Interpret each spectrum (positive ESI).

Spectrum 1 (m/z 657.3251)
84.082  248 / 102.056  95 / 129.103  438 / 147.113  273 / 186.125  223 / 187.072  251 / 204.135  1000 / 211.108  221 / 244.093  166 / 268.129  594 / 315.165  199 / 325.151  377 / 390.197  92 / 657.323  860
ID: Low-mass fragments fit 102.056 C4H8NO2+, 84.082 C5H10N+. Commonly read as 84.082 (lysine or pipecolate immonium), though other structures fit. No confident formula. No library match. RT = 371 s

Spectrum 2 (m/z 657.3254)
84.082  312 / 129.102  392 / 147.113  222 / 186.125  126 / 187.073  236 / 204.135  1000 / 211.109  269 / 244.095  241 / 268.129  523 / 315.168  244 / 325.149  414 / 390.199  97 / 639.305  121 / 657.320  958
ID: Low-mass fragments fit 84.082 C5H10N+. Commonly read as 84.082 (lysine or pipecolate immonium), though other structures fit. No confident formula. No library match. RT = 370 s

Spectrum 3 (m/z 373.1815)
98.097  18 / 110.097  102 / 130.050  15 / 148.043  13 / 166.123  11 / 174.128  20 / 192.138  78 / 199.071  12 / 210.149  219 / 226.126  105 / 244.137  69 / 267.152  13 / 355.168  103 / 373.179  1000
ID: Low-mass fragments fit 110.097 C7H12N+, 98.097 C6H12N+. No confident formula. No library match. RT = 372 s

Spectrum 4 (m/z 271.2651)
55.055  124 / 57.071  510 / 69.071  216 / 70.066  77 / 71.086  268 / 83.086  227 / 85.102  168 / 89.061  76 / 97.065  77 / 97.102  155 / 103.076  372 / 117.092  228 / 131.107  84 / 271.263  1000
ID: Low-mass fragments fit 83.086 C6H11+, 71.086 C5H11+, 57.071 C4H9+. No confident formula. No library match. RT = 373 s

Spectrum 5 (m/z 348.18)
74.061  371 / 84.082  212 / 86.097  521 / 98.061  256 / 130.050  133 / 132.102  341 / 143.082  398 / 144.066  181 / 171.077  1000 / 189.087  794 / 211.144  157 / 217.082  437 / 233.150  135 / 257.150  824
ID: Low-mass fragments fit 86.097 C5H12N+, 84.082 C5H10N+, 74.061 C3H8NO+. Commonly read as 86.097 (leucine or isoleucine immonium), 84.082 (lysine or pipecolate immonium), though other structures fit. No confident formula. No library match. RT = 375 s

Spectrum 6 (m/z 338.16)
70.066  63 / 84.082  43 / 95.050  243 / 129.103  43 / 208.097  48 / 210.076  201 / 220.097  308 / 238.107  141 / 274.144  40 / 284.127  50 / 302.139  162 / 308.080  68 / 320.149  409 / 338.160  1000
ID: Low-mass fragments fit 84.082 C5H10N+, 70.066 C4H8N+. Commonly read as 70.066 (proline immonium), though other structures fit. No confident formula. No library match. RT = 368 s

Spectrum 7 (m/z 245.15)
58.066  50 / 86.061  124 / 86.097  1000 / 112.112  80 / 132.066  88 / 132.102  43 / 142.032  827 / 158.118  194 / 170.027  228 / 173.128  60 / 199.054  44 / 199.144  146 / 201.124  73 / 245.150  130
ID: Low-mass fragments fit 132.066 C5H10NO3+, 86.097 C5H12N+, 86.061 C4H8NO+. Commonly read as 86.097 (leucine or isoleucine immonium), though other structures fit. No confident formula. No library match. RT = 377 s

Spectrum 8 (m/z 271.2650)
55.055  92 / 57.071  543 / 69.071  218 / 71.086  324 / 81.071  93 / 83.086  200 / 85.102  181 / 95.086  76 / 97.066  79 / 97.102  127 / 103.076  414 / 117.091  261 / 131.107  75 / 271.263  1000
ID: Low-mass fragments fit 71.086 C5H11+, 69.071 C5H9+, 57.071 C4H9+. No confident formula. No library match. RT = 376 s

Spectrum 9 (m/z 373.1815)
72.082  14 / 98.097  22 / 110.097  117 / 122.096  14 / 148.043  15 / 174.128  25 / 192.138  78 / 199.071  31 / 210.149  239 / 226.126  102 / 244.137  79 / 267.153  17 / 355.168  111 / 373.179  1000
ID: Low-mass fragments fit 110.097 C7H12N+, 98.097 C6H12N+, 72.082 C4H10N+. No confident formula. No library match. RT = 375 s

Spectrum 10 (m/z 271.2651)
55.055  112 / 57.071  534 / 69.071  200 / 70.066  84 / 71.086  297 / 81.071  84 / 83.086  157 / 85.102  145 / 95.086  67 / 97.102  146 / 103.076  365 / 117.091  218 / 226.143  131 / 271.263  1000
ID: Low-mass fragments fit 71.086 C5H11+, 69.071 C5H9+, 57.071 C4H9+. No confident formula. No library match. RT = 369 s

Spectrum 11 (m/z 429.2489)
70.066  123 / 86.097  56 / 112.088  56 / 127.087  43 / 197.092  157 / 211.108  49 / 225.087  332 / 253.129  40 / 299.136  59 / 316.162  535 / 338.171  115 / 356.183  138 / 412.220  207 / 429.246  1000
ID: Low-mass fragments fit 86.097 C5H12N+, 70.066 C4H8N+. Commonly read as 70.066 (proline immonium), though other structures fit. No confident formula. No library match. RT = 373 s

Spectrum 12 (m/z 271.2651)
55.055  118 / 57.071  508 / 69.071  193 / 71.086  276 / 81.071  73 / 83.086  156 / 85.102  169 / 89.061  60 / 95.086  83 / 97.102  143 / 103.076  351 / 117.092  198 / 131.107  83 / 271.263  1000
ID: Low-mass fragments fit 71.086 C5H11+, 69.071 C5H9+, 57.071 C4H9+. No confident formula. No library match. RT = 375 s

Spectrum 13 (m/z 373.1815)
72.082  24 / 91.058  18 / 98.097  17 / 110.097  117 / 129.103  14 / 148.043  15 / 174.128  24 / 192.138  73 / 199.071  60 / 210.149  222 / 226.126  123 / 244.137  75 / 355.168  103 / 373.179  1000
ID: Low-mass fragments fit 110.097 C7H12N+, 98.097 C6H12N+, 72.082 C4H10N+. No confident formula. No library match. RT = 376 s

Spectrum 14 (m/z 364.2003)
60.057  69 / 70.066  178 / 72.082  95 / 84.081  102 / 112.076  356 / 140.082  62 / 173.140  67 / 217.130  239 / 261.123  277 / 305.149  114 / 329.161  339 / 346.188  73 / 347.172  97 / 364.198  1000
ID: Low-mass fragments fit 84.081 C5H10N+, 72.082 C4H10N+, 70.066 C4H8N+. Commonly read as 84.081 (lysine or pipecolate immonium), 70.066 (proline immonium), though other structures fit. No confident formula. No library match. RT = 372 s

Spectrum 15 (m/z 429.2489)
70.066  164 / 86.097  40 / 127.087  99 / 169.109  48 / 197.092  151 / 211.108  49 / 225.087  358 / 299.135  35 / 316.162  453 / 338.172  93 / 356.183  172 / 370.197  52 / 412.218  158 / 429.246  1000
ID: Low-mass fragments fit 86.097 C5H12N+, 70.066 C4H8N+. Commonly read as 70.066 (proline immonium), though other structures fit. No confident formula. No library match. RT = 371 s

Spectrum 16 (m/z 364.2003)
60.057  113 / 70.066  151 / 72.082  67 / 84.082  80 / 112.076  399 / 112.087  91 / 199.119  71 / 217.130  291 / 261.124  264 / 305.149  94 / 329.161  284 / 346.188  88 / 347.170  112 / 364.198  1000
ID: Low-mass fragments fit 84.082 C5H10N+, 72.082 C4H10N+, 70.066 C4H8N+. Commonly read as 84.082 (lysine or pipecolate immonium), 70.066 (proline immonium), though other structures fit. No confident formula. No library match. RT = 374 s

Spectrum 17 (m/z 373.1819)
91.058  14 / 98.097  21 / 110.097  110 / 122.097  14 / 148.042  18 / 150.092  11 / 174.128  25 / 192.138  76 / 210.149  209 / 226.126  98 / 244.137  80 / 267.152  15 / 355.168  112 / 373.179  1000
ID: Low-mass fragments fit 122.097 C8H12N+, 110.097 C7H12N+, 98.097 C6H12N+. No confident formula. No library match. RT = 369 s

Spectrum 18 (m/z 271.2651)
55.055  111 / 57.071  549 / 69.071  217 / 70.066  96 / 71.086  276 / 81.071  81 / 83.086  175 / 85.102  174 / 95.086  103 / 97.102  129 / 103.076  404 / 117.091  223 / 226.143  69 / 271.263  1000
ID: Low-mass fragments fit 71.086 C5H11+, 69.071 C5H9+, 57.071 C4H9+. No confident formula. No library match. RT = 372 s

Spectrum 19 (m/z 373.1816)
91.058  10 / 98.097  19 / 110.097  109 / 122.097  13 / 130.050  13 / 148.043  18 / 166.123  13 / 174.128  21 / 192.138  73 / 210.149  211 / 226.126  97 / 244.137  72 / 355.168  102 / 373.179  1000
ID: Low-mass fragments fit 122.097 C8H12N+, 110.097 C7H12N+, 98.097 C6H12N+. No confident formula. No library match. RT = 371 s

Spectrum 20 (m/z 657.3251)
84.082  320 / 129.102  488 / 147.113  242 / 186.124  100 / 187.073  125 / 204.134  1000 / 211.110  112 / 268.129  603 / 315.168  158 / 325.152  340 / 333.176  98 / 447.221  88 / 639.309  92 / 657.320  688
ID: Low-mass fragments fit 84.082 C5H10N+. Commonly read as 84.082 (lysine or pipecolate immonium), though other structures fit. No confident formula. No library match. RT = 375 s

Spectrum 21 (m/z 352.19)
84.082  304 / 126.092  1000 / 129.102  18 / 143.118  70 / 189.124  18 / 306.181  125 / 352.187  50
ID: Low-mass fragments fit 84.082 C5H10N+. Commonly read as 84.082 (lysine or pipecolate immonium), though other structures fit. No confident formula. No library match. RT = 375 s

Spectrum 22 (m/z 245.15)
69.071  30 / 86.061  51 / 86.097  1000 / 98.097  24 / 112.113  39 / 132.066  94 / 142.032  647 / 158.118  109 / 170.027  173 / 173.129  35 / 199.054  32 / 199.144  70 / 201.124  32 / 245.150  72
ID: Low-mass fragments fit 132.066 C5H10NO3+, 86.097 C5H12N+, 86.061 C4H8NO+. Commonly read as 86.097 (leucine or isoleucine immonium), though other structures fit. No confident formula. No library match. RT = 375 s

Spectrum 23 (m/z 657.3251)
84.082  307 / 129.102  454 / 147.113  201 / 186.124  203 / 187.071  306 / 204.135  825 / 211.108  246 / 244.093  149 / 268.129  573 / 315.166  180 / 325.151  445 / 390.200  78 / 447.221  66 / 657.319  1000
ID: Low-mass fragments fit 84.082 C5H10N+. Commonly read as 84.082 (lysine or pipecolate immonium), though other structures fit. No confident formula. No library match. RT = 372 s

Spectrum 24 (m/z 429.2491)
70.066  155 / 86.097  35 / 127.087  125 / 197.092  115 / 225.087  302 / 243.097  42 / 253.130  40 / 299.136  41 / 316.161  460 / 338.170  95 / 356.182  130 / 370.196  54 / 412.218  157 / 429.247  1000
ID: Low-mass fragments fit 86.097 C5H12N+, 70.066 C4H8N+. Commonly read as 70.066 (proline immonium), though other structures fit. No confident formula. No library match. RT = 369 s

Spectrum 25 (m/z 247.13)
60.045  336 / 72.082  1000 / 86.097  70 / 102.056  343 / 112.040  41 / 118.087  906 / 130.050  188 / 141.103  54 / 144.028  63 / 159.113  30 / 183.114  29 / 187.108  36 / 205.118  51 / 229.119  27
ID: Low-mass fragments fit 118.087 C5H12NO2+, 102.056 C4H8NO2+, 72.082 C4H10N+. No confident formula. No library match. RT = 370 s

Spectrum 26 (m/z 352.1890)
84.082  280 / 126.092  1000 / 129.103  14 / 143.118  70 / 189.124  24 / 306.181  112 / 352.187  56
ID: Low-mass fragments fit 84.082 C5H10N+. Commonly read as 84.082 (lysine or pipecolate immonium), though other structures fit. No confident formula. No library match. RT = 376 s

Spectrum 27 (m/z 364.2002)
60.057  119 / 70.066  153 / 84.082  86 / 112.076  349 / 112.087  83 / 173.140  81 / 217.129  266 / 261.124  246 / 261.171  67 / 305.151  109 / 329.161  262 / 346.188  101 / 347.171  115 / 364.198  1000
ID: Low-mass fragments fit 84.082 C5H10N+, 70.066 C4H8N+. Commonly read as 84.082 (lysine or pipecolate immonium), 70.066 (proline immonium), though other structures fit. No confident formula. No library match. RT = 371 s

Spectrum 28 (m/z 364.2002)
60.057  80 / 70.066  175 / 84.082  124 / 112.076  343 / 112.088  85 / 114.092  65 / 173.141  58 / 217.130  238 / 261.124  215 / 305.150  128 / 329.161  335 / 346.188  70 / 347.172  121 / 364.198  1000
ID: Low-mass fragments fit 84.082 C5H10N+, 70.066 C4H8N+. Commonly read as 84.082 (lysine or pipecolate immonium), 70.066 (proline immonium), though other structures fit. No confident formula. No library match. RT = 376 s

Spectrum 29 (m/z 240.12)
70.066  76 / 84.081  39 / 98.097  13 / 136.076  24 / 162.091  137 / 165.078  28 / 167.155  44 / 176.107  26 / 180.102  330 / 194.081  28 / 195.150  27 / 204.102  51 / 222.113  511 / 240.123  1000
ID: Low-mass fragments fit 84.081 C5H10N+, 70.066 C4H8N+. No confident formula. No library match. RT = 371 s

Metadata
Organism: Streptomyces coelicolor
Instrument: Diones UltiMate 3000
Preparation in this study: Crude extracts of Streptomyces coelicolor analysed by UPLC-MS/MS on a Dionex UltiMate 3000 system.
Dataset: Streptomyces data August 2019
Accession: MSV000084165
